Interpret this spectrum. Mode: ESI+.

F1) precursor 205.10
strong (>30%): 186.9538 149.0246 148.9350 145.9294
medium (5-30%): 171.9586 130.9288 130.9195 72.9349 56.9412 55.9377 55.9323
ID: Likely inorganic or metal-containing ion. This scan alone may not settle the call. Observed at 0.5 min.

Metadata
Species: Mus musculus
Mass spectrometer: ABI Sciex 5600 TripleTOF
Preparation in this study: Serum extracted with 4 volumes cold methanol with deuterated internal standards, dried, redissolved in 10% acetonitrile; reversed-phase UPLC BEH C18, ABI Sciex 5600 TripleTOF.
Run details: material: serum; treatment: untreated control; genotype: wild type; chromatography: Reversed phase; ACQUITY UPLC BEH C18 (100 x 2.1mm,1.7um)
Dataset: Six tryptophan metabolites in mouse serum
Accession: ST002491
